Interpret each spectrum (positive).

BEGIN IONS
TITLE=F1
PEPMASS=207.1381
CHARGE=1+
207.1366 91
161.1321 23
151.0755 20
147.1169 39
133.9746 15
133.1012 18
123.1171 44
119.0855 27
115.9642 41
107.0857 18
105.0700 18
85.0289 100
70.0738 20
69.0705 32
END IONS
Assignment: Losses from the precursor: CH2O2 to 161.1321, C4H8 to 151.0755, C2H4O2 to 147.1169. By mass alone: 147.1169 C11H15+, 133.1012 C10H13+, 123.1171 C9H15+, 119.0855 C9H11+, 107.0857 C8H11+, 105.0700 C8H9+, 85.0289 C4H5O2+, 69.0705 C5H9+. Retention time: 471 s.

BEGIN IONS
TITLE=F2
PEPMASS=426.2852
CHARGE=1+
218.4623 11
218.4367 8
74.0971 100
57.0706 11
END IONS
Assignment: Tentative composition C23H40NO6+. (p = 0.79). Retention time: 461 s.
Assigned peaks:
- 57.0706 C4H9+
- 74.0971 C4H12N+

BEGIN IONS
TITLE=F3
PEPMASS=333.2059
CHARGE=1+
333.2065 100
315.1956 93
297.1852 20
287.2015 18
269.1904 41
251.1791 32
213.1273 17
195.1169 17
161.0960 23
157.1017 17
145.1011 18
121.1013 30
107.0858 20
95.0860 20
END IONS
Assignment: C20H29O4+; most likely C20H28O4 as [M+H]+. No structure assigned. (p = 0.84). Retention time: 452 s.
Assigned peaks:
- 95.0860 C7H11+
- 107.0858 C8H11+
- 121.1013 C9H13+
- 145.1011 C11H13+ loss of C9H16O4
- 157.1017 C12H13+ loss of C8H16O4
- 161.0960 C11H13O+ loss of C9H16O3
- 213.1273 C15H17O+ loss of C5H12O3
- 269.1904 C19H25O+ loss of CH2O2 + H2O
- 287.2015 C19H27O2+ loss of CH2O2
- 297.1852 C20H25O2+ loss of 2 H2O
- 315.1956 C20H27O3+ loss of H2O
- 333.2065 C20H29O4+ precursor
Possible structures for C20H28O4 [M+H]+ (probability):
- 20% CC(C)(O)c1ccc2c(c1)C(O)CC1C(C)(C(=O)O)CCCC21C
- 7% C=CC1(C)CCC2=C(C(=O)CC3C(C)(C(=O)O)CCCC23C)C1O
- 6% 9-Hydroxy-15-oxokaur-16-en-19-oic acid, C=C1C(=O)C23CCC4C(C)(C(=O)O)CCCC4(C)C2(O)CCC1C3
- 5% C=C1C(=O)C23CCC4C(C)(C(=O)O)CCCC4(C)C2C(O)CC1C3
- 62% something else

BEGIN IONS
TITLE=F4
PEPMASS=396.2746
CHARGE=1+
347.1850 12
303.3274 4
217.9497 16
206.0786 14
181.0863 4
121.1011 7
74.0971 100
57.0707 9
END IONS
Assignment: Tentative composition C22H38NO5+. This ion alone may not settle the call. (p = 0.51). Retention time: 475 s.
Assigned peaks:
- 57.0707 C4H9+
- 74.0971 C4H12N+
- 121.1011 C9H13+
- 181.0863 C10H13O3+

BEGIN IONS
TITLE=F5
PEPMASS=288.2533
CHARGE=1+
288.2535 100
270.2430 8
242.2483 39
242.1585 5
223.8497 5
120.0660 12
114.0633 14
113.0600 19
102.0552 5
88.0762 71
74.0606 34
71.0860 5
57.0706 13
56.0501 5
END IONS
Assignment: C16H34NO3+; most likely C16H33NO3 as [M+H]+. No structure assigned. Likely class: Carboxylic acids and derivatives. (p = 0.93). Retention time: 471 s.
Assigned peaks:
- 56.0501 C3H6N+
- 57.0706 C4H9+
- 71.0860 C5H11+
- 74.0606 C3H8NO+
- 88.0762 C4H10NO+
- 102.0552 C4H8NO2+ loss of C12H26O
- 113.0600 C6H9O2+ loss of C10H25NO
- 120.0660 C4H10NO3+ loss of C12H24
- 242.2483 C15H32NO+ loss of CH2O2
- 270.2430 C16H32NO2+ loss of H2O
- 288.2535 C16H34NO3+ precursor
Possible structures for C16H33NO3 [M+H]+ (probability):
- 25% 2-[dodecyl(2-hydroxyethyl)amino]acetic acid, CCCCCCCCCCCCN(CCO)CC(=O)O
- 75% something else

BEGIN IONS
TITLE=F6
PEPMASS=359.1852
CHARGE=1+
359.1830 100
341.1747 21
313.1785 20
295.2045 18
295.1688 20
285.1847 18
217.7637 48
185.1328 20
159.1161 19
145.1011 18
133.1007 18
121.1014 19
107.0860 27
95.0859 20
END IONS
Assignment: Losses from the precursor: H2O to 341.1747, C2H2O3 to 285.1847. By mass alone: 121.1014 C9H13+, 107.0860 C8H11+, 95.0859 C7H11+. Retention time: 464 s.

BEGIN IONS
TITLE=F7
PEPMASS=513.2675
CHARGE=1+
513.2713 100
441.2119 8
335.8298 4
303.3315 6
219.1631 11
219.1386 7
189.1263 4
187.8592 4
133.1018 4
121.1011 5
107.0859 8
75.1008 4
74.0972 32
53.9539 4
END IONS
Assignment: By mass alone: 133.1018 C10H13+, 121.1011 C9H13+, 107.0859 C8H11+. Retention time: 452 s.

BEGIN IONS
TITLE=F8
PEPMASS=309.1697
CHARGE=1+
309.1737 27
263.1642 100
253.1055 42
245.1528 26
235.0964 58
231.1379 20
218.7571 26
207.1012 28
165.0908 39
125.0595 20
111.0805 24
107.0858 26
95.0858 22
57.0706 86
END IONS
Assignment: C17H25O5+; most likely C17H24O5 as [M+H]+. No structure assigned. (p = 0.80). Retention time: 460 s.
Assigned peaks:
- 57.0706 C4H9+
- 95.0858 C7H11+
- 107.0858 C8H11+
- 111.0805 C7H11O+ loss of C10H14O4
- 125.0595 C7H9O2+ loss of C10H16O3
- 165.0908 C10H13O2+ loss of C7H12O3
- 231.1379 C15H19O2+ loss of C2H6O3
- 235.0964 C13H15O4+ loss of C4H10O
- 263.1642 C16H23O3+ loss of CH2O2
- 309.1737 C17H25O5+ precursor

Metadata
Source given for the study: environmental samples
Acquired on: Q Exactive HF
Preparation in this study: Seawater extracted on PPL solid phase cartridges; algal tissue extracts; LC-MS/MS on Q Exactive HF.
Material: seawater dissolved organic matter
Water position: Benthos
Extract: PPL solid phase extraction
Setting: kelp forest site 2
Project: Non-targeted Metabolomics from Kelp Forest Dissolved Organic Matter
